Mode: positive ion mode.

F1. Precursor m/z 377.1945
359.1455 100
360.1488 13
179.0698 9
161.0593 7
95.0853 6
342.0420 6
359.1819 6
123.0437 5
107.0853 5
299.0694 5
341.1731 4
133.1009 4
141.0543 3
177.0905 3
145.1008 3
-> C21H29O6+; most likely C21H28O6 as [M+H]+. No structure assigned. Much of the strong signal is not assigned to this ion. Retention time: 249 s.

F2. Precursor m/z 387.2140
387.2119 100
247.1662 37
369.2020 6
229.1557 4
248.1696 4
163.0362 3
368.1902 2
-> C21H32NaO5+; most likely C21H32O5 as [M+Na]+. No structure assigned. Confidence 0.88. Retention time: 241 s.
Fragment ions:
387.2119 C21H32NaO5+ (precursor)
369.2020 C21H30NaO4+ loss of H2O
247.1662 C14H24NaO2+ loss of C7H8O3
229.1557 C14H22NaO+ loss of C7H10O4
163.0362 C7H8NaO3+
Possible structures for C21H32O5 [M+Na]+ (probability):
8% BCA 2, CC(=CCCC(C)C1=CCC(C)(O)C1CC1=C(O)C(O)CCC1=O)CO
7% Talarolutin B, CC1CC(=O)C2=C(O1)OC1(C)CCC3C(C)(C)C(O)CC(O)C3(C)C1C2
4% Tricycloalternarene 6a, CC(CCC(O)C(C)(C)O)C1=CCC2(C)OC3=C(CC12)C(=O)CCC3O
81% other

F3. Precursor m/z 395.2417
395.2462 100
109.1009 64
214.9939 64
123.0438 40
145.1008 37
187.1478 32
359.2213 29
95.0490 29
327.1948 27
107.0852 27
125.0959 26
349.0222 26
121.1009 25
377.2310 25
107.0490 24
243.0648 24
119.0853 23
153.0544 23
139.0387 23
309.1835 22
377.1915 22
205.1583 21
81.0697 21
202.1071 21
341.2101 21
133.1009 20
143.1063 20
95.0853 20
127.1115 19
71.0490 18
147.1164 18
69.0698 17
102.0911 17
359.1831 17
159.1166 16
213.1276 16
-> Neutral losses: H2O to 377.2310, 2 H2O to 359.2213, 3 H2O to 341.2101. By mass alone: 159.1166 C12H15+, 153.0544 C8H9O3+, 147.1164 C11H15+, 145.1008 C11H13+, 143.1063 C8H15O2+, 139.0387 C7H7O3+, 133.1009 C10H13+, 127.1115 C8H15O+, 125.0959 C8H13O+, 123.0438 C7H7O2+, 119.0853 C9H11+, 109.1009 C8H13+, 107.0852 C8H11+, 107.0490 C7H7O+, 102.0911 C5H12NO+, 95.0853 C7H11+, 95.0490 C6H7O+, 81.0697 C6H9+, 71.0490 C4H7O+, 69.0698 C5H9+. No formula scored well. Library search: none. Retention time: 225 s.

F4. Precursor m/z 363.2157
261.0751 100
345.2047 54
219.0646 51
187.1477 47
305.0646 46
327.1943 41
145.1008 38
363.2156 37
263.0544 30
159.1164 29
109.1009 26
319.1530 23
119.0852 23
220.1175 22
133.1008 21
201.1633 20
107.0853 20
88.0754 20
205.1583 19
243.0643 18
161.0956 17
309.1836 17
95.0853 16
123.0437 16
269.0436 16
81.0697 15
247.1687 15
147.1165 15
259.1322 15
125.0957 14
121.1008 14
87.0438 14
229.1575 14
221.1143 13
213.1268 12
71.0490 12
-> The ion is C21H31O5+. Confidence 1.00. Retention time: 223 s.
Fragment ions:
363.2156 C21H31O5+ (precursor)
345.2047 C21H29O4+ loss of H2O
327.1943 C21H27O3+ loss of 2 H2O
319.1530 C18H23O5+ loss of C3H8
309.1836 C21H25O2+ loss of 3 H2O
259.1322 C16H19O3+ loss of C5H12O2
247.1687 C16H23O2+ loss of C5H8O3
229.1575 C16H21O+ loss of C5H10O4
219.0646 C12H11O4+ loss of C9H20O
213.1268 C15H17O+ loss of C6H14O4
205.1583 C14H21O+ loss of C7H10O4
201.1633 C15H21+ loss of C6H10O5
187.1477 C14H19+ loss of C7H12O5
161.0956 C11H13O+
159.1164 C12H15+
147.1165 C11H15+
145.1008 C11H13+
133.1008 C10H13+
125.0957 C8H13O+
123.0437 C7H7O2+
119.0852 C9H11+
109.1009 C8H13+
107.0853 C8H11+
95.0853 C7H11+
87.0438 C4H7O2+
81.0697 C6H9+
71.0490 C4H7O+

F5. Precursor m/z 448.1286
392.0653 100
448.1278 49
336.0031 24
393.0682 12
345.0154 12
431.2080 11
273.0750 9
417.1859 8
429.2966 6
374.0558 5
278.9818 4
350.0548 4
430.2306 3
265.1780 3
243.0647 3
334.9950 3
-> Reads as metal adduct ion. Confidence 0.50. Retention time: 255 s.

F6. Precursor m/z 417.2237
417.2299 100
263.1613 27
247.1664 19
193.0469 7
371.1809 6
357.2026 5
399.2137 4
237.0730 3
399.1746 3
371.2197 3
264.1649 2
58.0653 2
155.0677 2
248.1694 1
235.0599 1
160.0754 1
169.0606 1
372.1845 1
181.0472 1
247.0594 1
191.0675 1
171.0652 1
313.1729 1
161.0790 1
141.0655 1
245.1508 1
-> Neutral losses: H2O to 399.2137, C2H4O2 to 357.2026. By mass alone: 58.0653 C3H8N+. Ranked ion formulas (unconfirmed): C22H34NaO6+ (73% of fragment height). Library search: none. Retention time: 249 s.

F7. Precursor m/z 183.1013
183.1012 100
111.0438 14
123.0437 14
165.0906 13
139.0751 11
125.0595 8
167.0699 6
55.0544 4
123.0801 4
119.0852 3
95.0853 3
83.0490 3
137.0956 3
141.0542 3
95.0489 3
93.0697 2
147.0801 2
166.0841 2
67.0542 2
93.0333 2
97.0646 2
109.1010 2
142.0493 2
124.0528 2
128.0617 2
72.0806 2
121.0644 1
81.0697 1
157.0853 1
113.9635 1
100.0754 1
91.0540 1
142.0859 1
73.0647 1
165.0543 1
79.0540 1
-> C10H15O3+; most likely C10H14O3 as [M+H]+. No structure assigned. Confidence 0.86. Retention time: 250 s.
Fragment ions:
183.1012 C10H15O3+ (precursor)
167.0699 C9H11O3+ loss of CH4
165.0906 C10H13O2+ loss of H2O
157.0853 C8H13O3+ loss of C2H2
147.0801 C10H11O+ loss of 2 H2O
141.0542 C7H9O3+ loss of C3H6
139.0751 C8H11O2+ loss of C2H4O
137.0956 C9H13O+ loss of CH2O2
128.0617 C10H8+•
125.0595 C7H9O2+ loss of C3H6O
123.0801 C8H11O+ loss of C2H4O2
123.0437 C7H7O2+ loss of C3H8O
121.0644 C8H9O+ loss of C2H6O2
119.0852 C9H11+ loss of CH2O2 + H2O
111.0438 C6H7O2+ loss of C4H8O
109.1010 C8H13+ loss of C2H2O3
97.0646 C6H9O+ loss of C4H6O2
95.0853 C7H11+ loss of C3H4O3
95.0489 C6H7O+ loss of C4H8O2
93.0697 C7H9+ loss of C3H6O3
93.0333 C6H5O+ loss of C4H10O2
91.0540 C7H7+ loss of C3H8O3
83.0490 C5H7O+ loss of C5H8O2
81.0697 C6H9+ loss of C4H6O3
79.0540 C6H7+ loss of C4H8O3
73.0647 C4H9O+ loss of C6H6O2
67.0542 C5H7+ loss of C5H8O3
55.0544 C4H7+ loss of C6H8O3

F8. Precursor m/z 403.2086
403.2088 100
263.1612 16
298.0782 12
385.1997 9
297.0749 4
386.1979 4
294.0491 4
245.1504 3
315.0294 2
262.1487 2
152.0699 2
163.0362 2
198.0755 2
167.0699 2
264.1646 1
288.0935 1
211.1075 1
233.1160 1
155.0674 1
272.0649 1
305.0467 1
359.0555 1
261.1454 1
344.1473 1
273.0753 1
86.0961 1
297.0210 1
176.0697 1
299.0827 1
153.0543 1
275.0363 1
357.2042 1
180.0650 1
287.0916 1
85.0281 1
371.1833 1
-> Ion formula probably C21H32NaO6+. Retention time: 237 s.

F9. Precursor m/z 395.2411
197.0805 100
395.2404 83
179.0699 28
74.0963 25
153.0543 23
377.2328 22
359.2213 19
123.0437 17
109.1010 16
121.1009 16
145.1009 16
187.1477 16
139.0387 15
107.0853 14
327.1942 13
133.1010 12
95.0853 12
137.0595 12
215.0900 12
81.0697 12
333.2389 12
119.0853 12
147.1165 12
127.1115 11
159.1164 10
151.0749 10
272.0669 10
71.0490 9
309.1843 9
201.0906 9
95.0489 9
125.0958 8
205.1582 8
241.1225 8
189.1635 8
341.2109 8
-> Ion formula probably C22H35O6+. Confidence 0.61. Retention time: 248 s.
Fragment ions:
395.2404 C22H35O6+ (precursor)
359.2213 C22H31O4+ loss of 2 H2O
341.2109 C22H29O3+ loss of 3 H2O
327.1942 C21H27O3+ loss of CH8O3
309.1843 C21H25O2+ loss of CH10O4
215.0900 C10H15O5+ loss of C12H20O
205.1582 C14H21O+ loss of C8H14O5
201.0906 C13H13O2+ loss of C9H22O4
197.0805 C10H13O4+ loss of C12H22O2
189.1635 C14H21+
187.1477 C14H19+
179.0699 C10H11O3+
159.1164 C12H15+
153.0543 C8H9O3+
151.0749 C9H11O2+
147.1165 C11H15+
145.1009 C11H13+
139.0387 C7H7O3+
137.0595 C8H9O2+
133.1010 C10H13+
127.1115 C8H15O+
125.0958 C8H13O+
123.0437 C7H7O2+
119.0853 C9H11+
109.1010 C8H13+
107.0853 C8H11+
95.0853 C7H11+
95.0489 C6H7O+
81.0697 C6H9+
71.0490 C4H7O+

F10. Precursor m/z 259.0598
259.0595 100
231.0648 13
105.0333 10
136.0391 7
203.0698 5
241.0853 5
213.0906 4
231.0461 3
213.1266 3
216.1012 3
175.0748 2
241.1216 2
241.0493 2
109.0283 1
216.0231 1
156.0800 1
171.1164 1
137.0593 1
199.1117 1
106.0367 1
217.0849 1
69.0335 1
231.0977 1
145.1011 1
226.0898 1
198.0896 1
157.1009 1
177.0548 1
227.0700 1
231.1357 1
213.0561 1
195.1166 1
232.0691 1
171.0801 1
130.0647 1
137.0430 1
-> C14H11O5+; most likely C14H10O5 as [M+H]+. No structure assigned. Confidence 0.73. Retention time: 249 s.
Fragment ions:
259.0595 C14H11O5+ (precursor)
241.0493 C14H9O4+ loss of H2O
231.0648 C13H11O4+ loss of CO
203.0698 C12H11O3+ loss of C2O2
177.0548 C10H9O3+ loss of C4H2O2
175.0748 C11H11O2+ loss of C3O3
171.0801 C12H11O+ loss of C2O4
109.0283 C6H5O2+ loss of C8H6O3
105.0333 C7H5O+ loss of C7H6O4
69.0335 C4H5O+ loss of C10H6O4
Possible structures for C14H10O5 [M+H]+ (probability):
29% Cc1c2cc(O)c(=O)cc-2oc2cc(O)c(O)cc12
71% other

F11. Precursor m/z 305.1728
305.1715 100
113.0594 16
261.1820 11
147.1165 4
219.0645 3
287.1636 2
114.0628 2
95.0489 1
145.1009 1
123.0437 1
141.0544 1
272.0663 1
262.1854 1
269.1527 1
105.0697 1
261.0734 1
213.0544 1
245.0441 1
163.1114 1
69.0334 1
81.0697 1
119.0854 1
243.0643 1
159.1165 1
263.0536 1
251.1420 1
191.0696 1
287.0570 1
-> Ion formula probably C16H26NaO4+. Confidence 0.68. Retention time: 245 s.
Fragment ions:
305.1715 C16H26NaO4+ (precursor)
261.1820 C15H26NaO2+ loss of CO2
163.1114 C11H15O+ loss of C5H11NaO3
147.1165 C11H15+ loss of C5H11NaO4
145.1009 C11H13+ loss of C5H13NaO4
141.0544 C7H9O3+ loss of C9H17NaO
123.0437 C7H7O2+ loss of C9H19NaO2
119.0854 C9H11+ loss of C7H15NaO4
113.0594 C6H9O2+ loss of C10H17NaO2
105.0697 C8H9+
95.0489 C6H7O+
81.0697 C6H9+
69.0334 C4H5O+

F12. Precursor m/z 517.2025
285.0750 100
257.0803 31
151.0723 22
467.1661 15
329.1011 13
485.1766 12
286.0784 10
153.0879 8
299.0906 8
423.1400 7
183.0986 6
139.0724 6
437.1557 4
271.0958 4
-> Neutral losses: CH4O to 485.1766. No formula scored well. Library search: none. Retention time: 236 s.

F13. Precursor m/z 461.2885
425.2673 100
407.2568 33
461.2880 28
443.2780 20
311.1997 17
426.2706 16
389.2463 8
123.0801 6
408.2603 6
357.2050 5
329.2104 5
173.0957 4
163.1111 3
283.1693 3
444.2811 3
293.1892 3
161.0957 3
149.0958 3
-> C27H41O6+; most likely C27H40O6 as [M+H]+. No structure assigned. Class: Steroids and steroid derivatives. Confidence 0.80. Retention time: 247 s.
Fragment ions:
461.2880 C27H41O6+ (precursor)
443.2780 C27H39O5+ loss of H2O
425.2673 C27H37O4+ loss of 2 H2O
407.2568 C27H35O3+ loss of 3 H2O
389.2463 C27H33O2+ loss of H8O4
357.2050 C22H29O4+ loss of C5H12O2
329.2104 C21H29O3+ loss of C6H12O3
311.1997 C21H27O2+ loss of C6H14O4
173.0957 C12H13O+
123.0801 C8H11O+

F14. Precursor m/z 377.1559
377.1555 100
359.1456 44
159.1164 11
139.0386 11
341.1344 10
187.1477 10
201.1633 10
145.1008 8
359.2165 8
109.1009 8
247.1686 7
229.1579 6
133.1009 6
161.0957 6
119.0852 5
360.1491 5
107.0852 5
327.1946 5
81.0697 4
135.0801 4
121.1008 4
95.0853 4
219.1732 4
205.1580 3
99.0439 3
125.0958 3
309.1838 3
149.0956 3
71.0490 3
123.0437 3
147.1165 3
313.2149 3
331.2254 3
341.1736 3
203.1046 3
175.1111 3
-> C18H26NaO7+; most likely C18H26O7 as [M+Na]+. No structure assigned. Confidence 0.88. Retention time: 221 s.
Fragment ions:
377.1555 C18H26NaO7+ (precursor)
359.1456 C18H24NaO6+ loss of H2O
247.1686 C16H23O2+ loss of C2H3NaO5
229.1579 C16H21O+ loss of C2H5NaO6
219.1732 C15H23O+ loss of C3H3NaO6
205.1580 C14H21O+ loss of C4H5NaO6
203.1046 C11H16NaO2+ loss of C7H10O5
201.1633 C15H21+ loss of C3H5NaO7
187.1477 C14H19+ loss of C4H7NaO7
175.1111 C12H15O+
161.0957 C11H13O+
159.1164 C12H15+
149.0956 C10H13O+
147.1165 C11H15+
145.1008 C11H13+
139.0386 C7H7O3+
135.0801 C9H11O+
133.1009 C10H13+
125.0958 C8H13O+
123.0437 C7H7O2+
119.0852 C9H11+
109.1009 C8H13+
107.0852 C8H11+
99.0439 C5H7O2+
95.0853 C7H11+
81.0697 C6H9+
71.0490 C4H7O+

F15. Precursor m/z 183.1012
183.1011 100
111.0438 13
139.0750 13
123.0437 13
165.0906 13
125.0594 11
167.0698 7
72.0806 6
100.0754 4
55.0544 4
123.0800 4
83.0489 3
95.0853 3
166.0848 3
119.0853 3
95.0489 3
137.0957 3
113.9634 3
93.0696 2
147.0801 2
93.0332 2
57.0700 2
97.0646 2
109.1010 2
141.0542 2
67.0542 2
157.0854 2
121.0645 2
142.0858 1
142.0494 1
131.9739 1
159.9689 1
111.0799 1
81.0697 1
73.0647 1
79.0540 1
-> C10H15O3+; most likely C10H14O3 as [M+H]+. No structure assigned. Confidence 0.86. Retention time: 228 s.
Fragment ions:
183.1011 C10H15O3+ (precursor)
167.0698 C9H11O3+ loss of CH4
165.0906 C10H13O2+ loss of H2O
157.0854 C8H13O3+ loss of C2H2
147.0801 C10H11O+ loss of 2 H2O
141.0542 C7H9O3+ loss of C3H6
139.0750 C8H11O2+ loss of C2H4O
137.0957 C9H13O+ loss of CH2O2
125.0594 C7H9O2+ loss of C3H6O
123.0800 C8H11O+ loss of C2H4O2
123.0437 C7H7O2+ loss of C3H8O
121.0645 C8H9O+ loss of C2H6O2
119.0853 C9H11+ loss of CH2O2 + H2O
111.0799 C7H11O+ loss of C3H4O2
111.0438 C6H7O2+ loss of C4H8O
109.1010 C8H13+ loss of C2H2O3
97.0646 C6H9O+ loss of C4H6O2
95.0853 C7H11+ loss of C3H4O3
95.0489 C6H7O+ loss of C4H8O2
93.0696 C7H9+ loss of C3H6O3
93.0332 C6H5O+ loss of C4H10O2
83.0489 C5H7O+ loss of C5H8O2
81.0697 C6H9+ loss of C4H6O3
79.0540 C6H7+ loss of C4H8O3
73.0647 C4H9O+ loss of C6H6O2
67.0542 C5H7+ loss of C5H8O3
57.0700 C4H9+ loss of C6H6O3
55.0544 C4H7+ loss of C6H8O3

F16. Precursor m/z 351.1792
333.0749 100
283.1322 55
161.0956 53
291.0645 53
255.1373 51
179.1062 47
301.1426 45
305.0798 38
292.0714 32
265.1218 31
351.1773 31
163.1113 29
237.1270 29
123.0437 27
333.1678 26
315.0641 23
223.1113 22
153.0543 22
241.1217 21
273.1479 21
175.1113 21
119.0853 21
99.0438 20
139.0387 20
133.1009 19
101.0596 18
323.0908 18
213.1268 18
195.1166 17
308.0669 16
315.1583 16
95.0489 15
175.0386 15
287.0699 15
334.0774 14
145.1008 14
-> C19H27O6+; most likely C19H26O6 as [M+H]+. No structure assigned. Confidence 0.81. Retention time: 244 s.
Fragment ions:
351.1773 C19H27O6+ (precursor)
333.1678 C19H25O5+ loss of H2O
315.1583 C19H23O4+ loss of 2 H2O
301.1426 C18H21O4+ loss of CH6O2
283.1322 C18H19O3+ loss of CH8O3
273.1479 C17H21O3+ loss of C2H6O3
265.1218 C18H17O2+ loss of CH10O4
255.1373 C17H19O2+ loss of C2H8O4
241.1217 C16H17O2+ loss of C3H10O4
237.1270 C17H17O+ loss of C2H10O5
223.1113 C16H15O+ loss of C3H12O5
213.1268 C15H17O+ loss of C4H10O5
179.1062 C11H15O2+ loss of C8H12O4
175.1113 C12H15O+ loss of C7H12O5
175.0386 C10H7O3+ loss of C9H20O3
163.1113 C11H15O+ loss of C8H12O5
161.0956 C11H13O+ loss of C8H14O5
153.0543 C8H9O3+ loss of C11H18O3
145.1008 C11H13+
139.0387 C7H7O3+
133.1009 C10H13+
123.0437 C7H7O2+
119.0853 C9H11+
101.0596 C5H9O2+
99.0438 C5H7O2+
95.0489 C6H7O+
Possible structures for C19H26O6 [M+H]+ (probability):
7% COC(=O)C(C)=CCCC(C)=CCC1(CC(=O)O)CC(=O)CCC1=O
3% C=C(CCC(=O)O)C1CCC2(C)OC3=C(CC12)C(=O)C(OC)CC3O (in silico)
90% other

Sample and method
Organism: Alternaria
Acquired on: Q Exactive
Method: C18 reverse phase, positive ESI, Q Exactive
Extract: ethyl acetate
Time: 3 weeks
Material: fungal culture extract
Data set: Chemical and Genetic Fungal Diversity
